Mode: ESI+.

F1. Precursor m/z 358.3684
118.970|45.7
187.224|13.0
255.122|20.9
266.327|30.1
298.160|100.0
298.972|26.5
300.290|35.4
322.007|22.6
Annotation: The ion is C22H48NO2+. Elutes at 1686 s.

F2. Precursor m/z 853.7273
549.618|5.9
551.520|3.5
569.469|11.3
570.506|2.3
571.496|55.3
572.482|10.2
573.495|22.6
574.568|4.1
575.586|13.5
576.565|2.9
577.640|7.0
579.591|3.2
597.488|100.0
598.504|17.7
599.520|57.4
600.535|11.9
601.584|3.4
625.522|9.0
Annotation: Tentative composition C55H97O6+. Elutes at 1680 s.
Peaks:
- 625.522 C41H69O4+
- 597.488 C39H65O4+
- 572.482 C37H64O4+•
- 571.496 C34H67O6+

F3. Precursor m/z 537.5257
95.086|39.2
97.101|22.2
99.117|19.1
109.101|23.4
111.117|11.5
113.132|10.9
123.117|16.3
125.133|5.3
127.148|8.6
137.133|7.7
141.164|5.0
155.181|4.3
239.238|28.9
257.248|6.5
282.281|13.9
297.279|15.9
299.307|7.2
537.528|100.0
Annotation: Ranked ion formulas (unconfirmed): C35H69O3+, score 0.77. The first would be C35H68O3 as [M+H]+. If C35H69O3+: main product ions: 297.279 C19H37O2+, 257.248 C16H33O2+, 239.238 C16H31O+, 155.181 C11H23+, 141.164 C10H21+, 137.133 C10H17+, 127.148 C9H19+, 125.133 C9H17+, 123.117 C9H15+, 113.132 C8H17+, 111.117 C8H15+, 109.101 C8H13+, 99.117 C7H15+, 97.101 C7H13+, 95.086 C7H11+. Elutes at 1714 s.

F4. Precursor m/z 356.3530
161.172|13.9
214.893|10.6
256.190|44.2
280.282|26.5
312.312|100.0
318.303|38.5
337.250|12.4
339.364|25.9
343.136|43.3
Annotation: Tentative composition C22H46NO2+. Much of the strong signal is not assigned to this ion. Elutes at 1711 s.

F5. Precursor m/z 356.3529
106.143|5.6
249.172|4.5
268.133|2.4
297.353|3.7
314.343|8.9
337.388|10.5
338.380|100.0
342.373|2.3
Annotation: The ion is C22H46NO2+. Much of the strong signal is not assigned to this ion. Elutes at 1692 s.

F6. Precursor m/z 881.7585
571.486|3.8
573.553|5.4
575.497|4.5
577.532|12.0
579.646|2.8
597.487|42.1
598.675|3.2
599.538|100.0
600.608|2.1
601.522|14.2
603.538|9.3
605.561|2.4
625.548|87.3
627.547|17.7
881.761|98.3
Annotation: Likely formula C55H102O6 ([M+Na]+, ion C55H102NaO6+). Likely class: Glycerolipids. A better scan would help confirm this. Estimated probability 0.91. Elutes at 1702 s.
Peaks:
- 881.761 C55H102NaO6+ precursor
- 603.538 C39H71O4+
- 601.522 C39H69O4+
- 599.538 C38H72NaO3+
- 597.487 C37H66NaO4+
- 577.532 C39H70NaO+

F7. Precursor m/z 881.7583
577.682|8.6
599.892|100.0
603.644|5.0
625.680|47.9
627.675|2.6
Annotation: The ion is C55H102NaO6+. A better scan would help confirm this. Much of the strong signal is not assigned to this ion. Elutes at 1692 s.

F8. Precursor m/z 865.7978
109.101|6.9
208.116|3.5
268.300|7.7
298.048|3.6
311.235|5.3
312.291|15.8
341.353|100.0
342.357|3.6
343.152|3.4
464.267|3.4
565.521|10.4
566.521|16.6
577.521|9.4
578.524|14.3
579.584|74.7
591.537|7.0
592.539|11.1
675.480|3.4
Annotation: Tentative composition C53H105N2O6+. A better scan would help confirm this. Estimated probability 0.77. Elutes at 1698 s.
Peaks:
- 591.537 C38H71O4+
- 579.584 C37H75N2O2+
- 577.521 C37H69O4+
- 565.521 C36H69O4+
- 341.353 C21H45N2O+
- 312.291 C19H38NO2+
- 268.300 C18H38N+
- 109.101 C8H13+

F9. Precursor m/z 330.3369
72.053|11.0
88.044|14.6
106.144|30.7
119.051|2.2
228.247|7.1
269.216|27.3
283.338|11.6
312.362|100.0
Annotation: Tentative composition C20H44NO2+. Much of the strong signal is not assigned to this ion. Elutes at 1696 s.

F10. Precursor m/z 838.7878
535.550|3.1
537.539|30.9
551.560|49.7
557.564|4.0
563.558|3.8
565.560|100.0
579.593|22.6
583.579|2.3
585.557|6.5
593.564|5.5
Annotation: Tentative composition C52H104NO6+. A better scan would help confirm this. Elutes at 1713 s.

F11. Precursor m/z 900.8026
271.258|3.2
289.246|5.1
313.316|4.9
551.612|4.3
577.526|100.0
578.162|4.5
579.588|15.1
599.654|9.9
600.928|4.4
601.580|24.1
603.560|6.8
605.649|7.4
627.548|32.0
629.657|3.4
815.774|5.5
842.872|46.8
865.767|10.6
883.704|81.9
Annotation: The ion is C57H106NO6+. Elutes at 1686 s.

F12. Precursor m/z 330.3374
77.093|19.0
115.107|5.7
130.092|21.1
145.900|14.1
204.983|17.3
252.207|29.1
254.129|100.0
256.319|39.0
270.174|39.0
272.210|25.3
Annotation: Tentative composition C20H44NO2+. Much of the strong signal is not assigned to this ion. Elutes at 1715 s.

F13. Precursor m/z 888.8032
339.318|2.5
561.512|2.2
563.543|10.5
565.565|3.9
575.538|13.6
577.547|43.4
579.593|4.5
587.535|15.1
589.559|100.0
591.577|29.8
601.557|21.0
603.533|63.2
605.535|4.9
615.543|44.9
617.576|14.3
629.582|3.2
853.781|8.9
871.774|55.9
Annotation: The ion is C56H106NO6+. Elutes at 1688 s.

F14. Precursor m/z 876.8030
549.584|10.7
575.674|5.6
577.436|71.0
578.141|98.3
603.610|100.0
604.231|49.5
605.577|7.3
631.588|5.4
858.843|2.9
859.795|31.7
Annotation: Tentative composition C55H106NO6+. Elutes at 1690 s.

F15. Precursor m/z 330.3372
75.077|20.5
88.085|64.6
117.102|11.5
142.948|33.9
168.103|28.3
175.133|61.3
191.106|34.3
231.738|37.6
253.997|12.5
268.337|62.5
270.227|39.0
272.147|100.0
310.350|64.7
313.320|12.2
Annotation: Tentative composition C20H44NO2+. Much of the strong signal is not assigned to this ion. Elutes at 1684 s.

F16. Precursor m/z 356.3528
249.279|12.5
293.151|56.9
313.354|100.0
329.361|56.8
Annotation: The ion is C22H46NO2+. Much of the strong signal is not assigned to this ion. Elutes at 1683 s.

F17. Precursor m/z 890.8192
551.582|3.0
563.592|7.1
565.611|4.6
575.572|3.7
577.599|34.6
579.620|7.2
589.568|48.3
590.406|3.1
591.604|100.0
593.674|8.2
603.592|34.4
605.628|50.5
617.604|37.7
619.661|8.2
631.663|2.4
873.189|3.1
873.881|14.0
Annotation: Tentative composition C56H108NO6+. Elutes at 1713 s.

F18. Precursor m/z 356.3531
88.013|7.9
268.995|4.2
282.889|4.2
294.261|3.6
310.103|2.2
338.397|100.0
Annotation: The ion is C22H46NO2+. Much of the strong signal is not assigned to this ion. Elutes at 1700 s.

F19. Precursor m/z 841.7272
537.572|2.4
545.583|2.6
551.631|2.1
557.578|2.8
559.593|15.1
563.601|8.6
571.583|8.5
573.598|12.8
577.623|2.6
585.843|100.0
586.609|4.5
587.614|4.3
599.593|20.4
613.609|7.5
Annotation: The ion is C52H98NaO6+. A better scan would help confirm this. Much of the strong signal is not assigned to this ion. Elutes at 1682 s.

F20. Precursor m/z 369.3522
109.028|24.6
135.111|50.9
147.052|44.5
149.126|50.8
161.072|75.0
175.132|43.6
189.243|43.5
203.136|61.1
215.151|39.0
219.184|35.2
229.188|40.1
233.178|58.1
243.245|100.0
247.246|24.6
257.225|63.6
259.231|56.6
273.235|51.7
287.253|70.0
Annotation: The ion is C27H45+. A better scan would help confirm this. Much of the strong signal is not assigned to this ion. Elutes at 1718 s.

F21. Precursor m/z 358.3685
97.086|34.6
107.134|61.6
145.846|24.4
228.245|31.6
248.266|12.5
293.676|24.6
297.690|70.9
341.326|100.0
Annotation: Tentative composition C22H48NO2+. Much of the strong signal is not assigned to this ion. Elutes at 1717 s.

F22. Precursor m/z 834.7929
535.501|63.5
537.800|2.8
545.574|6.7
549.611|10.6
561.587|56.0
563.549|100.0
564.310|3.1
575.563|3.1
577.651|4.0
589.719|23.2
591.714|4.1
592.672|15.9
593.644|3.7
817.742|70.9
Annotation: Tentative composition C53H104NO5+. Elutes at 1712 s.

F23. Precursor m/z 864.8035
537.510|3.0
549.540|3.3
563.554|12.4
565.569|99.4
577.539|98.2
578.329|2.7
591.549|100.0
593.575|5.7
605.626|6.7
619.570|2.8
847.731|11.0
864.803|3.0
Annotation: Tentative composition C54H106NO6+. A better scan would help confirm this. Elutes at 1702 s.

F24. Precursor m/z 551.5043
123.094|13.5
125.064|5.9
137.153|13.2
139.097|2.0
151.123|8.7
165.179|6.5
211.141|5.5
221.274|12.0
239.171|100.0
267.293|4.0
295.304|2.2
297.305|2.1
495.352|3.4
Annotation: The ion is C35H67O4+. A better scan would help confirm this. Much of the strong signal is not assigned to this ion. Elutes at 1697 s.

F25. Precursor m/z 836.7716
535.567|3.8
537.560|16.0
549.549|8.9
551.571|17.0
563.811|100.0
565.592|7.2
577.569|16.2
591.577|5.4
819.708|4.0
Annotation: Tentative composition C52H102NO6+. A better scan would help confirm this. Much of the strong signal is not assigned to this ion. Elutes at 1685 s.

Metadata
Source: Homo sapiens
Instrument: LTQ Orbitrap Velos
Preparation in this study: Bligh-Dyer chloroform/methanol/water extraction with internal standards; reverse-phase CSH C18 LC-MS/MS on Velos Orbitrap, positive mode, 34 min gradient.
This injection: treatment: viral protein NSP4 plasmid; strain: HEK293T; material: cells; time: 48 h
Project: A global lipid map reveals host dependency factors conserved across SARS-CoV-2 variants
